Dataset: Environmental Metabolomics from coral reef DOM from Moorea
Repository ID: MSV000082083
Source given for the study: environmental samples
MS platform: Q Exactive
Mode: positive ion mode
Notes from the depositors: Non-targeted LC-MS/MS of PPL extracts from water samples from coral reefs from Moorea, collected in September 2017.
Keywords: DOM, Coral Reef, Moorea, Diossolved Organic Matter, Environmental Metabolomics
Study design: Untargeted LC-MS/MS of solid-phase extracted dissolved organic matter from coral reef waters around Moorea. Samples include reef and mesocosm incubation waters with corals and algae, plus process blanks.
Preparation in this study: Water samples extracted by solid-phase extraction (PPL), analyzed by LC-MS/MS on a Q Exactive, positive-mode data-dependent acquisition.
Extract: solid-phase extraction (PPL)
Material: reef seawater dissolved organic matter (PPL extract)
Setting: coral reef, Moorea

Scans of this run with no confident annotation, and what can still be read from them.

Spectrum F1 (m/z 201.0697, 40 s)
81.0701, 0.7 <C6H9+ (C2H4N2O2S lost)>
84.0812, 0.6 <C5H10N+ (C3H3NO2S lost)>
86.0968, 0.6 <C5H12N+ (C3HNO2S lost)>
93.0703, 0.8 <C7H9+ (CH4N2O2S lost)>
95.0494, 0.5 <C6H7O+ (C2H6N2OS lost)>
95.0858, 0.5 <C7H11+ (CH2N2O2S lost)>
98.9841, 0.5
111.0442, 1.4 <C6H7O2+ (C2H6N2S lost)>
114.0374, 0.6 <C5H8NS+ (C3H5NO2 lost)>
123.0915, 0.7 <C7H11N2+ (CH2O2S lost)>
127.0157, 8.7
139.0310, 0.5
139.0758, 0.9 <C8H11O2+ (H2N2S lost)>
141.0470, 1.2
142.0562, 4.7
155.0631, 0.8 <C7H11N2S+ (CH2O2 lost)>
168.0355, 10.3 <C7H8N2OS+•>
169.0437, 0.8 <C7H9N2OS+ (CH4O lost)>
186.0469, 12.3 <C7H10N2O2S+•>
186.1002, 2.8
201.0697, 100.0 <C8H13N2O2S+ precursor>
-> Ion C8H13N2O2S+, likely [M+H]+ of C8H12N2O2S; structure open. Estimated probability 0.85.

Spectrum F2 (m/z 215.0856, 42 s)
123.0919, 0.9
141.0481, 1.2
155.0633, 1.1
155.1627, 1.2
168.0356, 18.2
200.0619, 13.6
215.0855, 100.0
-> Candidate ion formulas, none certain: C9H15N2O2S+ (score 0.69, explains 91%). Top candidate: [M+H]+ of C9H14N2O2S. Under C9H15N2O2S+: fragments: 155.0633 C7H11N2S+, 141.0481 C6H9N2S+, 123.0919 C7H11N2+. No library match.

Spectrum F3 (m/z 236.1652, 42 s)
84.0446, 5.5 <C4H6NO+ (C10H16O lost)>
86.0603, 1.3 <C4H8NO+ (C10H14O lost)>
96.0446, 1.4 <C5H6NO+ (C9H16O lost)>
97.0287, 1.0 <C5H5O2+ (C9H17N lost)>
98.0602, 1.4 <C5H8NO+ (C9H14O lost)>
121.0761, 0.5
126.0552, 13.8 <C6H8NO2+ (C8H14 lost)>
134.0961, 0.6 <C9H12N+ (C5H10O2 lost)>
138.0552, 9.5 <C7H8NO2+ (C7H14 lost)>
144.0658, 5.2
150.1281, 0.9 <C10H16N+ (C4H6O2 lost)>
159.0655, 10.1
168.0659, 2.3
176.1068, 0.7 <C11H14NO+ (C3H8O lost)>
186.0764, 2.8
190.1235, 0.6 <C12H16NO+ (C2H6O lost)>
190.1589, 0.6 <C13H20N+ (CH2O2 lost)>
192.1018, 0.5
204.0869, 3.2
218.1193, 1.9
218.1543, 1.7 <C14H20NO+ (H2O lost)>
236.1657, 100.0 <C14H22NO2+ precursor>
-> Tentative composition C14H22NO2+. Estimated probability 0.55.

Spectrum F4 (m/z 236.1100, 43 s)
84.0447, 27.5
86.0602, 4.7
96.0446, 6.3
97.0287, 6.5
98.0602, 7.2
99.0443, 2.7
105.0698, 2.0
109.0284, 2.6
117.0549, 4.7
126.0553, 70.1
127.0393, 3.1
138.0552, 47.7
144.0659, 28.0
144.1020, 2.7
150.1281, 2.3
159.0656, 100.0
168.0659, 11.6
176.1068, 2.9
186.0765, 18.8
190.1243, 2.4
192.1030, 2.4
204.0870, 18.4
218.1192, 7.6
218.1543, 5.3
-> By mass alone: 98.0602 C5H8NO+, 96.0446 C5H6NO+, 84.0447 C4H6NO+. Possible markers: 84.0447 (glutamate or glutamine fragment). No confident formula. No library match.

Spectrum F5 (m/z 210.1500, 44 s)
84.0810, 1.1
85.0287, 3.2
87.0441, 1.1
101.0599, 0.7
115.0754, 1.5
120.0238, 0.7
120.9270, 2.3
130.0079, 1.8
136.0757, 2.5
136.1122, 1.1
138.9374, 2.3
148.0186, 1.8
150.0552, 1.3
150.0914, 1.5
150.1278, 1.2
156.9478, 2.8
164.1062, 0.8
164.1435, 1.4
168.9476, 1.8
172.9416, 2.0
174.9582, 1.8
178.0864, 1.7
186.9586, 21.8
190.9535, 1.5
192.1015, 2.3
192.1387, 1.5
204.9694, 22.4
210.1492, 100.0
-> Tentative composition C12H20NO2+.

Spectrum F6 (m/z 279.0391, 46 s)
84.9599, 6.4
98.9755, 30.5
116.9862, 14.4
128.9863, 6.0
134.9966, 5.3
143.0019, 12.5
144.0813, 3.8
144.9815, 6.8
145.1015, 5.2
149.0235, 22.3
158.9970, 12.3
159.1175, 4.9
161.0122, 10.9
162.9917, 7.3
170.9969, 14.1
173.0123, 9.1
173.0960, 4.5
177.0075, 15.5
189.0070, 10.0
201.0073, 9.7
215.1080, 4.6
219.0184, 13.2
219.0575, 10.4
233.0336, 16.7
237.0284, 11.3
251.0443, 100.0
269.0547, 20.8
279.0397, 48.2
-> Likely calcium adduct ion: CaC8H15O8+. Estimated probability 0.87.

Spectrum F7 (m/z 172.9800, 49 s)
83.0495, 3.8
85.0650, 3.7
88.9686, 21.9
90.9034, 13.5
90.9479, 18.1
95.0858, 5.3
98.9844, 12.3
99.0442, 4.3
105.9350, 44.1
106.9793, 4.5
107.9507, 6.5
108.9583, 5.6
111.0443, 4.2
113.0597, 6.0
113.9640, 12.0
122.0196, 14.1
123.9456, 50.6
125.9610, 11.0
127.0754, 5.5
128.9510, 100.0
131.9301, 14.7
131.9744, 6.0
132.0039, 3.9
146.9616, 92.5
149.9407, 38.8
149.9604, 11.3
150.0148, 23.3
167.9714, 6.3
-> Reads as inorganic or metal-containing ion. Estimated probability 0.80.

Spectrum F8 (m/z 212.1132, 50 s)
81.0338, 2.6
85.0286, 100.0 <C4H5O2+ (C3H13NO4 lost)>
87.0443, 2.9
91.0391, 11.2 <C3H7O3+ (C4H11NO3 lost)>
97.0285, 10.2 <C5H5O2+ (C2H13NO4 lost)>
99.0442, 4.1 <C5H7O2+ (C2H11NO4 lost)>
109.0286, 5.7 <C6H5O2+ (CH13NO4 lost)>
127.0391, 40.2 <C6H7O3+ (CH11NO3 lost)>
145.0497, 73.3 <C6H9O4+ (CH9NO2 lost)>
162.0763, 2.0
163.0603, 91.7 <C6H11O5+ (CH7NO lost)>
-> [M+NH4]+ of C7H14O6; a weak lead is Methyl beta-galactoside, COC1OC(CO)C(O)C(O)C1O or something close to it. Estimated probability 0.51.
Structure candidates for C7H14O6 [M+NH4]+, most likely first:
  Methyl beta-galactoside, COC1OC(CO)C(O)C(O)C1O 0.51
  1-(5-hydroxy-4-methoxy-1,3-dioxan-2-yl)ethane-1,2-diol, COC1OC(C(O)CO)OCC1O 0.11
  not listed 0.38

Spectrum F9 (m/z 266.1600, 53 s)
75.0444, 4.7 <C3H7O2+ (C8H17NO4 lost)>
84.0446, 4.3 <C4H6NO+ (C7H18O5 lost)>
84.0811, 14.5 <C5H10N+ (C6H14O6 lost)>
85.0286, 3.7 <C4H5O2+ (C7H19NO4 lost)>
86.0966, 6.5 <C5H12N+ (C6H12O6 lost)>
87.0443, 3.1 <C4H7O2+ (C7H17NO4 lost)>
97.0286, 28.8 <C5H5O2+ (C6H19NO4 lost)>
101.0599, 4.5 <C5H9O2+ (C6H15NO4 lost)>
102.0551, 2.9 <C4H8NO2+ (C7H16O4 lost)>
103.0392, 19.0 <C4H7O3+ (C7H17NO3 lost)>
104.1071, 3.2 <C5H14NO+ (C6H10O5 lost)>
111.0442, 3.0 <C6H7O2+ (C5H17NO4 lost)>
115.0393, 9.8 <C5H7O3+ (C6H17NO3 lost)>
120.0658, 13.7 <C4H10NO3+ (C7H14O3 lost)>
126.0552, 3.1 <C6H8NO2+ (C5H16O4 lost)>
129.1025, 4.1
147.0308, 7.2
147.0655, 3.3 <C6H11O4+ (C5H13NO2 lost)>
156.0659, 5.1
164.1439, 3.3
175.0443, 6.6
184.0495, 26.1
188.0567, 3.2
193.0549, 3.5
206.1188, 3.4
216.0872, 4.1
234.0973, 12.9
266.1594, 100.0 <C11H24NO6+ precursor>
-> Tentative composition C11H24NO6+. Estimated probability 0.52.

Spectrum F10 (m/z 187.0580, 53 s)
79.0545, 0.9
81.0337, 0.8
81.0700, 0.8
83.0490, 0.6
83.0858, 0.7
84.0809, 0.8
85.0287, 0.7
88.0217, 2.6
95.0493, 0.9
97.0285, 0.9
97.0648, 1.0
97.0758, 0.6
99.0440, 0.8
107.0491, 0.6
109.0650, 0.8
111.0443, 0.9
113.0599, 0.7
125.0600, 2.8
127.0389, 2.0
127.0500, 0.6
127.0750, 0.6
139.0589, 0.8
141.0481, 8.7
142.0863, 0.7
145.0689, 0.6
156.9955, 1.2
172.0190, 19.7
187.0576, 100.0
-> Tentative composition C6H12NaO5+. This scan alone may not settle the call.

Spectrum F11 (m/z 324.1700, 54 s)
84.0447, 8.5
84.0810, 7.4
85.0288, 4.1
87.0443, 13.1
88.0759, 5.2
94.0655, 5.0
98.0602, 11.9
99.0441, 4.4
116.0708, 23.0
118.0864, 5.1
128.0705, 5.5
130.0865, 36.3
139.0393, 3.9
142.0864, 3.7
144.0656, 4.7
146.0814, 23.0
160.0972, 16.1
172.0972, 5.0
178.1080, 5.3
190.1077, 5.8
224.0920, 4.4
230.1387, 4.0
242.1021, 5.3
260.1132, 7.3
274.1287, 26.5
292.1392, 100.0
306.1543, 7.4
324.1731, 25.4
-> By mass alone: 172.0972 C8H14NO3+, 160.0972 C7H14NO3+, 146.0814 C6H12NO3+, 130.0865 C6H12NO2+, 118.0864 C5H12NO2+, 116.0708 C5H10NO2+, 98.0602 C5H8NO+, 88.0759 C4H10NO+, 87.0443 C4H7O2+, 84.0810 C5H10N+, 84.0447 C4H6NO+. No confident formula. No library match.

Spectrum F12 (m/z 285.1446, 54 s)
84.0810, 1.0 <C5H10N+>
97.0285, 0.5
110.0713, 0.6
111.0442, 0.5
118.0862, 0.6
134.0604, 0.6
138.0551, 1.1 <C7H8NO2+ (C6H13NO3 lost)>
138.0917, 0.9 <C8H12NO+ (C5H9NO4 lost)>
178.0870, 1.0 <C10H12NO2+ (C3H9NO3 lost)>
191.1179, 0.5
193.0983, 0.8 <C10H13N2O2+ (C3H8O3 lost)>
195.1131, 1.6 <C10H15N2O2+ (C3H6O3 lost)>
197.0924, 13.2 <C9H13N2O3+ (C4H8O2 lost)>
209.1283, 0.6
217.0973, 0.6
224.1160, 6.0 <C11H16N2O3+•>
225.1239, 7.3 <C11H17N2O3+ (*N=C1CC(O)(CO)CC(NC=CC)=C1OC)>
226.1317, 4.0 <C11H18N2O3+•>
239.1029, 10.2 <C11H15N2O4+ (C2H6O lost)>
239.1393, 7.4 <C12H19N2O3+ (CH2O2 lost)>
249.1242, 1.1 <C13H17N2O3+ (2 H2O lost)>
252.1107, 10.8 <C12H16N2O4+•>
253.1187, 1.6 <C12H17N2O4+ (CH4O lost)>
267.1341, 0.9 <C13H19N2O4+ (H2O lost)>
270.1212, 16.7 <C12H18N2O5+•>
285.1446, 100.0 <C13H21N2O5+ precursor>
-> [M+H]+ of C13H20N2O5, probably Palythene, CC=CNC1=C(OC)C(=NCC(=O)O)CC(O)(CO)C1. Estimated probability 0.76.
Structure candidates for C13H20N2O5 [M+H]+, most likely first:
  Palythene, CC=CNC1=C(OC)C(=NCC(=O)O)CC(O)(CO)C1 0.76
  not listed 0.24

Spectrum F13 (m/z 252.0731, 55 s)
84.0810, 1.3
86.0967, 1.5
127.0391, 7.9 <C6H7O3+ (C3H3N5O lost)>
136.0619, 35.4 <C5H6N5+ protonated adenine>
148.0619, 3.9 <C6H6N5+ (C3H4O4 lost)>
162.0776, 57.1 <C7H8N5+ (C2H2O4 lost)>
188.0569, 16.7 <C8H6N5O+ (CH2O2 + H2O lost)>
192.0517, 30.2 <C7H6N5O2+ (*C(Nc1ncnc2[nH]cnc12)C(=O)O)>
206.0674, 18.1 <C8H8N5O2+ (CH2O2 lost)>
216.0524, 1.6
234.0624, 17.4 <C9H8N5O3+ (H2O lost)>
234.1116, 1.8
252.0728, 100.0 <C9H10N5O4+ precursor>
-> [M+H]+ of C9H9N5O4, probably 2-(9H-purin-6-ylamino)butanedioic acid, O=C(O)CC(Nc1ncnc2[nH]cnc12)C(=O)O. Estimated probability 0.70.
Structure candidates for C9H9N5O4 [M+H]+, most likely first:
  2-(9H-purin-6-ylamino)butanedioic acid, O=C(O)CC(Nc1ncnc2[nH]cnc12)C(=O)O 0.70
  not listed 0.30

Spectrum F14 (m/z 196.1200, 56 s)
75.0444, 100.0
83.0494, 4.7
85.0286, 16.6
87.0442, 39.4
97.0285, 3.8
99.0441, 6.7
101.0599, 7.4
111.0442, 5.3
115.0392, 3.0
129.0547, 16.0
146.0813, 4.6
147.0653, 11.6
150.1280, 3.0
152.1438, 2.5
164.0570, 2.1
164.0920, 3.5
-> By mass alone: 75.0444 C3H7O2+. No confident formula. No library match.

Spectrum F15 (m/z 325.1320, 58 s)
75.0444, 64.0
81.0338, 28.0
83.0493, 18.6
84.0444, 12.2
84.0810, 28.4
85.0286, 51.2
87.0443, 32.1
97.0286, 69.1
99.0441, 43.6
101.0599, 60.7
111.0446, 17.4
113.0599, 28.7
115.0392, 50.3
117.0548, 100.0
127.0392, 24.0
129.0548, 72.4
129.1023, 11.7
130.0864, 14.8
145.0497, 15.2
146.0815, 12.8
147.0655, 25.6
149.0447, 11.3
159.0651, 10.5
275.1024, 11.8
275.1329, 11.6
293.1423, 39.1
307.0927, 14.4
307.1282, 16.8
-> By mass alone: 147.0655 C6H11O4+, 146.0815 C6H12NO3+, 130.0864 C6H12NO2+, 129.1023 C6H13N2O+, 129.0548 C6H9O3+, 127.0392 C6H7O3+, 117.0548 C5H9O3+, 115.0392 C5H7O3+, 113.0599 C6H9O2+, 111.0446 C6H7O2+, 101.0599 C5H9O2+, 99.0441 C5H7O2+, 97.0286 C5H5O2+, 87.0443 C4H7O2+, 85.0286 C4H5O2+, 84.0810 C5H10N+, 84.0444 C4H6NO+, 83.0493 C5H7O+, 81.0338 C5H5O+, 75.0444 C3H7O2+. Possible markers: 84.0810 (lysine or pipecolate immonium). Candidate ion formulas, none certain: C15H22N2O4P+ (score 0.35, explains 97%). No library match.

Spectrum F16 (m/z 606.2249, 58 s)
81.0338, 60.8 <C5H5O+>
85.0286, 14.3 <C4H5O2+>
97.0286, 30.1 <C5H5O2+>
99.0442, 44.5 <C5H7O2+>
103.0391, 7.8 <C4H7O3+>
109.0286, 3.6
111.0443, 4.5 <C6H7O2+>
113.0235, 7.5 <C5H5O3+>
113.0599, 74.6 <C6H9O2+>
115.0392, 18.7 <C5H7O3+>
127.0391, 26.6 <C6H7O3+>
133.0498, 14.6 <C5H9O4+>
141.0546, 6.3 <C7H9O3+>
143.0706, 12.4 <C7H11O3+>
145.0497, 19.3 <C6H9O4+>
149.0447, 38.4 <C5H9O5+>
159.0655, 100.0 <C7H11O4+>
169.0499, 3.9
211.0608, 6.8 <C10H11O5+>
229.0716, 5.4 <C10H13O6+>
241.0709, 13.3 <C11H13O6+>
245.0667, 2.9
247.0814, 3.9
259.0817, 7.6 <C11H15O7+>
263.0761, 7.1 <C10H15O8+>
293.0869, 4.5 <C11H17O9+>
325.1130, 7.3 <C12H21O10+>
447.3471, 6.1
-> Ion C22H40NO18+, likely [M+NH4]+ of C22H36O18; structure open. Estimated probability 0.87.

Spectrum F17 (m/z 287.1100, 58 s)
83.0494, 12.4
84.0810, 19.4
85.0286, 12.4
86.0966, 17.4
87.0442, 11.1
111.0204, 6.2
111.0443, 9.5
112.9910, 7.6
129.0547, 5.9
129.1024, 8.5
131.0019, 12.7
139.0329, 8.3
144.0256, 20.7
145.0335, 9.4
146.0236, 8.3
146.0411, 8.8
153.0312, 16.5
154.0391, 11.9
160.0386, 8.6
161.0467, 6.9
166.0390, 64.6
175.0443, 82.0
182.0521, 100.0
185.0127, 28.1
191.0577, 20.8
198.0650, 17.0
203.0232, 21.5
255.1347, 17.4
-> By mass alone: 129.1024 C6H13N2O+, 129.0547 C6H9O3+, 111.0443 C6H7O2+, 87.0442 C4H7O2+, 86.0966 C5H12N+, 85.0286 C4H5O2+, 84.0810 C5H10N+, 83.0494 C5H7O+. Possible markers: 86.0966 (leucine or isoleucine immonium), 84.0810 (lysine or pipecolate immonium). No confident formula. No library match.

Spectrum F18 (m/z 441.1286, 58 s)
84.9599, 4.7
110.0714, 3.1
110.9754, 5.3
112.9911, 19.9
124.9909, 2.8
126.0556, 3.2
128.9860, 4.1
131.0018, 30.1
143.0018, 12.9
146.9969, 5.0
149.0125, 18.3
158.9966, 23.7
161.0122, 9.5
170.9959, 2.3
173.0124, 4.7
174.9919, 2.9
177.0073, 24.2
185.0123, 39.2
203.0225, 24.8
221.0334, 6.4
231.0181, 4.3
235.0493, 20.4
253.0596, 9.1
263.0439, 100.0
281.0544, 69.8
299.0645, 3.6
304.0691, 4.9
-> Reads as metal adduct ion. Estimated probability 0.80.

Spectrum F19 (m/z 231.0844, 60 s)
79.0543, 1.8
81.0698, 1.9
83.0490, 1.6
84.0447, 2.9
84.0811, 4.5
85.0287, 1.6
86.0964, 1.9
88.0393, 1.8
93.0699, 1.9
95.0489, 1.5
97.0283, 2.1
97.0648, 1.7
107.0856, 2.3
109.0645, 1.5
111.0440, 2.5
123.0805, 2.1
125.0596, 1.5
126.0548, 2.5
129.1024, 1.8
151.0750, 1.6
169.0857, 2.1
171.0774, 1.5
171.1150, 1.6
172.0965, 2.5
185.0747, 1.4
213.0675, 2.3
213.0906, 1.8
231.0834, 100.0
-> By mass alone: 123.0805 C8H11O+, 107.0856 C8H11+, 97.0648 C6H9O+, 93.0699 C7H9+, 88.0393 C3H6NO2+, 84.0811 C5H10N+, 84.0447 C4H6NO+, 81.0698 C6H9+, 79.0543 C6H7+. Possible markers: 84.0811 (lysine or pipecolate immonium), 84.0447 (glutamate or glutamine fragment). No confident formula. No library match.
